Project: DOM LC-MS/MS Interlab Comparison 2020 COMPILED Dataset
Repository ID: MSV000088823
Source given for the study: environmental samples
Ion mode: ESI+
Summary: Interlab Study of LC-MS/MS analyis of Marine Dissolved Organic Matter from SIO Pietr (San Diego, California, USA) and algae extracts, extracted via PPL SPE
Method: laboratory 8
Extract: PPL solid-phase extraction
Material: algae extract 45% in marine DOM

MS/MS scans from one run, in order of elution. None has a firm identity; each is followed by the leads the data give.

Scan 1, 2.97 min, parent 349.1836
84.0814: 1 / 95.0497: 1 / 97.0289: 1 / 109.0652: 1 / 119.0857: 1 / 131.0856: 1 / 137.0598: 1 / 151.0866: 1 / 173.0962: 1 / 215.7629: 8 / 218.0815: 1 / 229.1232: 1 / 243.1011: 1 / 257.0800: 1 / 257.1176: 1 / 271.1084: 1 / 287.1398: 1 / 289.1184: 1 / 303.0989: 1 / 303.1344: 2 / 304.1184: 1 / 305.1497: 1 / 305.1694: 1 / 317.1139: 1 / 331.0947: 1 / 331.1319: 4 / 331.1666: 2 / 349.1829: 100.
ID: Ion formula C14H30NaO8+; adduct and structure open. Another ion of the same compound would help confirm this.

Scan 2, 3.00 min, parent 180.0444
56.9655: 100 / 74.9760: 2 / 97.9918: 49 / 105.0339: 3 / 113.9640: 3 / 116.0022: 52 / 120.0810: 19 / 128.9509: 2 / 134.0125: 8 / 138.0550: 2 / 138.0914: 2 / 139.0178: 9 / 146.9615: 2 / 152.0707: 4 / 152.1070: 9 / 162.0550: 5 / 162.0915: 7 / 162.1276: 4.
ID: Probably not a sample metabolite as such: calcium adduct ion, CaC6H10N3O+. (p = 0.77)

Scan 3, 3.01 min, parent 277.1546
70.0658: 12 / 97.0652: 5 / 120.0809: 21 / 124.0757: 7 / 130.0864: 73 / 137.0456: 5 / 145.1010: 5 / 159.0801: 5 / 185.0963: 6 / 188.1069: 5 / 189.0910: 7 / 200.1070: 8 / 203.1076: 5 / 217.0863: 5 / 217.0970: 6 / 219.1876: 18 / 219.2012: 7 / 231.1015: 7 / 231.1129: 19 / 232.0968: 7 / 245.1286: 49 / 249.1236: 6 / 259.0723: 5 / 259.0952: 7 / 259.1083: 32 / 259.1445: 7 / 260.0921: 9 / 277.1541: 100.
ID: Ion C15H21N2O3+, likely [M+H]+ of C15H20N2O3; structure open. (p = 0.81).
Annotated peaks: 70.0658 = C4H8N+ | 97.0652 = C6H9O+ (C9H12N2O2 lost) | 120.0809 = C8H10N+ (C7H11NO3 lost) | 124.0757 = C7H10NO+ (C8H11NO2 lost) | 130.0864 = C6H12NO2+ (C9H9NO lost) | 145.1010 = C11H13+ (C4H8N2O3 lost) | 159.0801 = C11H11O+ (C4H10N2O2 lost) | 185.0963 = C13H13O+ (C2H8N2O2 lost) | 188.1069 = C12H14NO+ (C3H7NO2 lost) | 189.0910 = C12H13O2+ (C3H8N2O lost) | 200.1070 = C13H14NO+ (C2H7NO2 lost) | 203.1076 = C13H15O2+ (C2H6N2O lost) | 217.0863 = C13H13O3+ (C2H8N2 lost) | 217.0970 = C12H13N2O2+ (C3H8O lost) | 231.1015 = C14H15O3+ (CH6N2 lost) | 231.1129 = C13H15N2O2+ (C2H6O lost) | 232.0968 = C13H14NO3+ (C2H7N lost) | 245.1286 = C14H17N2O2+ (CH4O lost) | 249.1236 = C13H17N2O3+ (C2H4 lost) | 259.1445 = C15H19N2O2+ (H2O lost) | 277.1541 = C15H21N2O3+ (precursor)

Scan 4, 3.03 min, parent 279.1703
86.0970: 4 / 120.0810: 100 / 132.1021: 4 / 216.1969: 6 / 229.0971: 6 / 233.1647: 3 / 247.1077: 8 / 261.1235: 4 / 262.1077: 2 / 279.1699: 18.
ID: Tentatively H-Phe-Leu-OH, CC(C)CC(NC(=O)C(N)Cc1ccccc1)C(=O)O or a related isomer (C15H22N2O3, [M+H]+). Likely class: Carboxylic acids and derivatives. (p = 0.53).
Annotated peaks: 120.0810 = C8H10N+ (C7H13NO3 lost) | 279.1699 = C15H23N2O3+ (precursor)

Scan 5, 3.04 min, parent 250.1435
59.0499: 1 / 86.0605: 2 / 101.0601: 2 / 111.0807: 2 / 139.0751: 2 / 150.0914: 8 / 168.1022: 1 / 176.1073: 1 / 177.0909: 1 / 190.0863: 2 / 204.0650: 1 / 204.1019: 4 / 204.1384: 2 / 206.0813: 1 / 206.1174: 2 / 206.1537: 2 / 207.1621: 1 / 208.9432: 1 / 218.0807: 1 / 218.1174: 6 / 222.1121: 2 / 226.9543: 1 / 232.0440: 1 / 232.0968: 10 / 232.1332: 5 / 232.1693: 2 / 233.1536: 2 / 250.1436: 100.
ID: Ion formula C14H20NO3+; adduct and structure open. (p = 0.98).
Annotated peaks: 59.0499 = C3H7O+ (C11H13NO2 lost) | 86.0605 = C4H8NO+ (C10H12O2 lost) | 101.0601 = C5H9O2+ (C9H11NO lost) | 111.0807 = C7H11O+ (C7H9NO2 lost) | 139.0751 = C8H11O2+ (C6H9NO lost) | 150.0914 = C9H12NO+ (C5H8O2 lost) | 168.1022 = C9H14NO2+ (C5H6O lost) | 176.1073 = C11H14NO+ (C3H6O2 lost) | 177.0909 = C11H13O2+ (C3H7NO lost) | 190.0863 = C11H12NO2+ (C3H8O lost) | 204.1019 = C12H14NO2+ (C2H6O lost) | 204.1384 = C13H18NO+ (CH2O2 lost) | 206.0813 = C11H12NO3+ (C3H8 lost) | 206.1174 = C12H16NO2+ (C2H4O lost) | 206.1537 = C13H20NO+ (CO2 lost) | 218.1174 = C13H16NO2+ (CH4O lost) | 222.1121 = C12H16NO3+ (C2H4 lost) | 232.1332 = C14H18NO2+ (H2O lost) | 250.1436 = C14H20NO3+ (precursor)

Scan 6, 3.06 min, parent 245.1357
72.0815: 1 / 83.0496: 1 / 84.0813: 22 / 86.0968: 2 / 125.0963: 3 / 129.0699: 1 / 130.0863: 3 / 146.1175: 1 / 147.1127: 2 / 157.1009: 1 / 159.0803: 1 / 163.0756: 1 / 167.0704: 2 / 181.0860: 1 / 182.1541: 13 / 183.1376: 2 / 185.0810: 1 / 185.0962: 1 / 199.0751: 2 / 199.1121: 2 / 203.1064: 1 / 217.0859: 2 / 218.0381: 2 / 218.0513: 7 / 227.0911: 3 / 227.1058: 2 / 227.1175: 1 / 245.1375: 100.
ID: Fragments with one fitting formula: 157.1009 C12H13+, 129.0699 C10H9+, 86.0968 C5H12N+. No confident formula. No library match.

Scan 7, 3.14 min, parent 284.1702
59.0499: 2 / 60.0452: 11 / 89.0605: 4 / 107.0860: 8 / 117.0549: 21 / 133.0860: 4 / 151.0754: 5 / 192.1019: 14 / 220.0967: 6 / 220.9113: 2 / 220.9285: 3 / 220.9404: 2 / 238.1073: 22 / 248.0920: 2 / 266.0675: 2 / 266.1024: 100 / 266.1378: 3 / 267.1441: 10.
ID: Ion C11H26NO7+, likely [M+NH4]+ of C11H22O7; structure open. Some main peaks are unassigned, so the spectrum may be mixed.

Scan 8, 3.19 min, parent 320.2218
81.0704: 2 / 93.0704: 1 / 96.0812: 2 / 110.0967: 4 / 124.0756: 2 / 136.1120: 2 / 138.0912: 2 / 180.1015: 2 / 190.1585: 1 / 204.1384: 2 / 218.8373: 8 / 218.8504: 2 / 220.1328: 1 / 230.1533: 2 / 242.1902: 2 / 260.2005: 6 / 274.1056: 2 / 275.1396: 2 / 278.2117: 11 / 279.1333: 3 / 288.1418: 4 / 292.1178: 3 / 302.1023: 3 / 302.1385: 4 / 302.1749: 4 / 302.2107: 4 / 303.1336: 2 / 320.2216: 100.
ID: Ion formula C19H30NO3+; adduct and structure open.

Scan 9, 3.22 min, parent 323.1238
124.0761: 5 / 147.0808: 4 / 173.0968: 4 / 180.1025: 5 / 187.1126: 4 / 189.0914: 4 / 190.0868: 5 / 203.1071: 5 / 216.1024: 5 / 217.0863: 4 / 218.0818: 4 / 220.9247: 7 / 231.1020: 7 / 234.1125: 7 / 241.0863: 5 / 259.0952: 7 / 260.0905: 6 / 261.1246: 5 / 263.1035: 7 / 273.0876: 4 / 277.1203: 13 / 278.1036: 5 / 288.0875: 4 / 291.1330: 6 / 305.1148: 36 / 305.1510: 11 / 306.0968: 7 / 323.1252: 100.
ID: Ion formula probably C15H19N2O6+. (p = 0.84).
Annotated peaks: 124.0761 = C7H10NO+ (C8H9NO5 lost) | 147.0808 = C10H11O+ (C5H8N2O5 lost) | 173.0968 = C12H13O+ (C3H6N2O5 lost) | 180.1025 = C10H14NO2+ (C5H5NO4 lost) | 187.1126 = C13H15O+ (C2H4N2O5 lost) | 189.0914 = C12H13O2+ (C3H6N2O4 lost) | 190.0868 = C11H12NO2+ (C4H7NO4 lost) | 203.1071 = C13H15O2+ (C2H4N2O4 lost) | 216.1024 = C13H14NO2+ (C2H5NO4 lost) | 217.0863 = C13H13O3+ (C2H6N2O3 lost) | 218.0818 = C12H12NO3+ (C3H7NO3 lost) | 231.1020 = C14H15O3+ (CH4N2O3 lost) | 234.1125 = C13H16NO3+ (C2H3NO3 lost) | 261.1246 = C14H17N2O3+ (CH2O3 lost) | 263.1035 = C13H15N2O4+ (C2H4O2 lost) | 273.0876 = C14H13N2O4+ (CH6O2 lost) | 278.1036 = C14H16NO5+ (CH3NO lost) | 288.0875 = C15H14NO5+ (H2O + NH3 lost) | 305.1148 = C15H17N2O5+ (H2O lost) | 306.0968 = C15H16NO6+ (NH3 lost) | 323.1252 = C15H19N2O6+ (precursor)

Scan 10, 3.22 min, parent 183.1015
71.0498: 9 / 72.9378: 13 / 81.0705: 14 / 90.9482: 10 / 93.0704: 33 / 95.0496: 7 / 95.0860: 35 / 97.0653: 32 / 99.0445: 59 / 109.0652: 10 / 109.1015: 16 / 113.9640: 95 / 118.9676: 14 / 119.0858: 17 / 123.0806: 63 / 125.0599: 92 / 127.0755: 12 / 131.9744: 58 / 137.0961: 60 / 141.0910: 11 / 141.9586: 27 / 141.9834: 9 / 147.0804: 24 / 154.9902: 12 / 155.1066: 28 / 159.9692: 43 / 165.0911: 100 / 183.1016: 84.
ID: Ion C10H15O3+, likely [M+H]+ of C10H14O3; structure open. (p = 0.84).
Annotated peaks: 71.0498 = C4H7O+ (C6H8O2 lost) | 81.0705 = C6H9+ (C4H6O3 lost) | 93.0704 = C7H9+ (C3H6O3 lost) | 95.0496 = C6H7O+ (C4H8O2 lost) | 95.0860 = C7H11+ (C3H4O3 lost) | 97.0653 = C6H9O+ (C4H6O2 lost) | 99.0445 = C5H7O2+ (C5H8O lost) | 109.0652 = C7H9O+ (C3H6O2 lost) | 109.1015 = C8H13+ (C2H2O3 lost) | 119.0858 = C9H11+ (CH2O2 + H2O lost) | 123.0806 = C8H11O+ (C2H4O2 lost) | 125.0599 = C7H9O2+ (C3H6O lost) | 127.0755 = C7H11O2+ (C3H4O lost) | 137.0961 = C9H13O+ (CH2O2 lost) | 141.0910 = C8H13O2+ (C2H2O lost) | 147.0804 = C10H11O+ (2 H2O lost) | 155.1066 = C9H15O2+ (CO lost) | 165.0911 = C10H13O2+ (H2O lost) | 183.1016 = C10H15O3+ (precursor)

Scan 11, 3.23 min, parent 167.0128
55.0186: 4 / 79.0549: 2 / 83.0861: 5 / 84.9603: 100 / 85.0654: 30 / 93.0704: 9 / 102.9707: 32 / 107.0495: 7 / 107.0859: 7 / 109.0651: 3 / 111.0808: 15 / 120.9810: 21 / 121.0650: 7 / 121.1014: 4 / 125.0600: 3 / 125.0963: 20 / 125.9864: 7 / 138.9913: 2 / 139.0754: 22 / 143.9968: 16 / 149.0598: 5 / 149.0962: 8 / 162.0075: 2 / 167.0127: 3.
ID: Probably not a sample metabolite as such: calcium adduct ion, CaC5H7N2O2+. (p = 0.54)

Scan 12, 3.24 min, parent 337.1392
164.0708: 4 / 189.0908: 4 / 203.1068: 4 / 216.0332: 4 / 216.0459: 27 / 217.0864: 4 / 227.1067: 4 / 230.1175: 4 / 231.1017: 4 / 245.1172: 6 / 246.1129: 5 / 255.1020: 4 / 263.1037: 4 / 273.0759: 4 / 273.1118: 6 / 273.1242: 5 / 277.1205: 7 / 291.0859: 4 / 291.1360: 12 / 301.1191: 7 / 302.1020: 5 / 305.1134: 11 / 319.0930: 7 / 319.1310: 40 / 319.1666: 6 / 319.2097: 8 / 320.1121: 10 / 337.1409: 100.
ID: Ion C16H21N2O6+, likely [M+H]+ of C16H20N2O6; structure open.

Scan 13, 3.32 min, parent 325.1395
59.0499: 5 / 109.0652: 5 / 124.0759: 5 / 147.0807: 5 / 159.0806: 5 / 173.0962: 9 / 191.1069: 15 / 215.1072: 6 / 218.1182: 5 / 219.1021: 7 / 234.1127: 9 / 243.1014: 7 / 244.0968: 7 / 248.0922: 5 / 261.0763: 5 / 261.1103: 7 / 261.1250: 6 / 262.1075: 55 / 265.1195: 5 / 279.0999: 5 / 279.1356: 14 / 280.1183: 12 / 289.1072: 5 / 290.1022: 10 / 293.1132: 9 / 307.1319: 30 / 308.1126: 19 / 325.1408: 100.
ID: Probably not a sample metabolite as such: calcium adduct ion, CaC12H26N2O4Na+. (p = 0.68)

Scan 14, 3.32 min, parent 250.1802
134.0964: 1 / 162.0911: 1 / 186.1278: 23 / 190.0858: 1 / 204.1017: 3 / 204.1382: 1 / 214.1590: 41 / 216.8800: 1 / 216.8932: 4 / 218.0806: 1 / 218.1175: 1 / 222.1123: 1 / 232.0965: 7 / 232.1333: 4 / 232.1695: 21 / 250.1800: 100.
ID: Ion C15H24NO2+, likely [M+H]+ of C15H23NO2; structure open. (p = 0.87).
Annotated peaks: 186.1278 = C13H16N+ (C2H8O2 lost) | 214.1590 = C15H20N+ (2 H2O lost) | 232.1695 = C15H22NO+ (H2O lost) | 250.1800 = C15H24NO2+ (precursor)

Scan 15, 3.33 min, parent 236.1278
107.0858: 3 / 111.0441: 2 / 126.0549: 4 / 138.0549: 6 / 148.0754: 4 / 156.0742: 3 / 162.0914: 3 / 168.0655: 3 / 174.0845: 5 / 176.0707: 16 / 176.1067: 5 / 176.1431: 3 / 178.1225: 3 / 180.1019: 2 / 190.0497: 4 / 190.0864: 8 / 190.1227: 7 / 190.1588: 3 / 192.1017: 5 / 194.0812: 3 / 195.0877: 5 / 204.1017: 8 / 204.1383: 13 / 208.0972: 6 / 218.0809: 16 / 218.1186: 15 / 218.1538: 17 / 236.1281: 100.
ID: Ion formula probably C13H18NO3+. (p = 0.90).
Annotated peaks: 107.0858 = C8H11+ (C5H7NO3 lost) | 111.0441 = C6H7O2+ (C7H11NO lost) | 126.0549 = C6H8NO2+ (C7H10O lost) | 138.0549 = C7H8NO2+ (C6H10O lost) | 148.0754 = C9H10NO+ (C4H8O2 lost) | 162.0914 = C10H12NO+ (C3H6O2 lost) | 168.0655 = C8H10NO3+ (C5H8 lost) | 176.0707 = C10H10NO2+ (C3H8O lost) | 176.1067 = C11H14NO+ (C2H4O2 lost) | 178.1225 = C11H16NO+ (C2H2O2 lost) | 180.1019 = C10H14NO2+ (C3H4O lost) | 190.0864 = C11H12NO2+ (C2H6O lost) | 190.1227 = C12H16NO+ (CH2O2 lost) | 192.1017 = C11H14NO2+ (C2H4O lost) | 194.0812 = C10H12NO3+ (C3H6 lost) | 204.1017 = C12H14NO2+ (CH4O lost) | 208.0972 = C11H14NO3+ (C2H4 lost) | 218.1186 = C13H16NO2+ (H2O lost) | 236.1281 = C13H18NO3+ (precursor)

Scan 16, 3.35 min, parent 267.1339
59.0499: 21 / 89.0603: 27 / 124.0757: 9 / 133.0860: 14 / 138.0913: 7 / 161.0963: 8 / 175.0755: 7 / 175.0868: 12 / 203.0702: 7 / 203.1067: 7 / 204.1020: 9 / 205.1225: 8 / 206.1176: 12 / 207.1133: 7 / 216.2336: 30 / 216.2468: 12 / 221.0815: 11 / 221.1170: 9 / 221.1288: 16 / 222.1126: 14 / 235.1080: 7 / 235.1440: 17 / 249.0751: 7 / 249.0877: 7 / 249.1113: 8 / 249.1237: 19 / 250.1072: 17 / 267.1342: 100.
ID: Ion formula probably C13H19N2O4+. (p = 0.60).
Annotated peaks: 59.0499 = C3H7O+ | 89.0603 = C4H9O2+ (C9H10N2O2 lost) | 124.0757 = C7H10NO+ (C6H9NO3 lost) | 133.0860 = C6H13O3+ (C7H6N2O lost) | 138.0913 = C8H12NO+ (C5H7NO3 lost) | 161.0963 = C11H13O+ (C2H6N2O3 lost) | 175.0755 = C11H11O2+ (C2H8N2O2 lost) | 175.0868 = C10H11N2O+ (C3H8O3 lost) | 203.0702 = C12H11O3+ (CH8N2O lost) | 204.1020 = C12H14NO2+ (CH5NO2 lost) | 206.1176 = C12H16NO2+ (CH3NO2 lost) | 207.1133 = C11H15N2O2+ (C2H4O2 lost) | 221.0815 = C12H13O4+ (CH6N2 lost) | 221.1288 = C12H17N2O2+ (CH2O2 lost) | 222.1126 = C12H16NO3+ (CH3NO lost) | 235.1080 = C12H15N2O3+ (CH4O lost) | 249.1237 = C13H17N2O3+ (H2O lost) | 250.1072 = C13H16NO4+ (NH3 lost) | 267.1342 = C13H19N2O4+ (precursor)

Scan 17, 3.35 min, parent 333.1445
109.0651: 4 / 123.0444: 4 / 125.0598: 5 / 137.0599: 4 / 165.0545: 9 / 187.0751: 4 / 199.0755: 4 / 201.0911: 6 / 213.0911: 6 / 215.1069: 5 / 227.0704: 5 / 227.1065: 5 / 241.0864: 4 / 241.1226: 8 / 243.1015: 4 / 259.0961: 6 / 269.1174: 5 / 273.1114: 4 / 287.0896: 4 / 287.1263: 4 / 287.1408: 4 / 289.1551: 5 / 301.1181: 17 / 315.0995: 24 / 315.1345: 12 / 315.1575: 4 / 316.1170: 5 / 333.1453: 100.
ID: Ion formula probably C17H21N2O5+. This scan alone may not settle the call. (p = 0.77).
Annotated peaks: 109.0651 = C7H9O+ | 123.0444 = C7H7O2+ | 125.0598 = C7H9O2+ | 137.0599 = C8H9O2+ (C9H12N2O3 lost) | 165.0545 = C9H9O3+ (C8H12N2O2 lost) | 187.0751 = C12H11O2+ (C5H10N2O3 lost) | 199.0755 = C13H11O2+ (C4H10N2O3 lost) | 201.0911 = C13H13O2+ (C4H8N2O3 lost) | 213.0911 = C14H13O2+ (C3H8N2O3 lost) | 215.1069 = C14H15O2+ (C3H6N2O3 lost) | 227.0704 = C14H11O3+ (C3H10N2O2 lost) | 227.1065 = C15H15O2+ (C2H6N2O3 lost) | 241.0864 = C15H13O3+ (C2H8N2O2 lost) | 241.1226 = C16H17O2+ (CH4N2O3 lost) | 243.1015 = C15H15O3+ (C2H6N2O2 lost) | 259.0961 = C15H15O4+ (C2H6N2O lost) | 287.1408 = C16H19N2O3+ (CH2O2 lost) | 289.1551 = C16H21N2O3+ (CO2 lost) | 301.1181 = C16H17N2O4+ (CH4O lost) | 315.1345 = C17H19N2O4+ (H2O lost) | 333.1453 = C17H21N2O5+ (precursor)

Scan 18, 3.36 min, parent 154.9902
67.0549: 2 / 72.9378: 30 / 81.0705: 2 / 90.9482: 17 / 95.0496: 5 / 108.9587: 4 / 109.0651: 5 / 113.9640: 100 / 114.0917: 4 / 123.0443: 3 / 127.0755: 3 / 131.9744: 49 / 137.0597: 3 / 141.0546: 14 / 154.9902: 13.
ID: Likely inorganic or metal-containing ion. (p = 0.80)

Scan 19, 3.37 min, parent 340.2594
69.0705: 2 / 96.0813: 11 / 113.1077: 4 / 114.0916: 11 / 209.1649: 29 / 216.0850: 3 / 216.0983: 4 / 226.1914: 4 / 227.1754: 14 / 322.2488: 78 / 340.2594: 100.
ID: [M+H]+ of C18H33N3O3, probably O=C1CCCCCNC(=O)CCCCCNC(=O)CCCCCN1. Likely class: Lactams. (p = 0.75).
Annotated peaks: 96.0813 = C6H10N+ | 113.1077 = C6H13N2+ | 114.0916 = C6H12NO+ | 209.1649 = C12H21N2O+ (C6H13NO2 lost) | 226.1914 = C12H24N3O+ (C6H10O2 lost) | 227.1754 = C12H23N2O2+ (C6H11NO lost) | 322.2488 = C18H32N3O2+ (H2O lost) | 340.2594 = C18H34N3O3+ (precursor)
Possible structures for C18H33N3O3 [M+H]+ (probability): O=C1CCCCCNC(=O)CCCCCNC(=O)CCCCCN1 0.75 | none of these 0.25
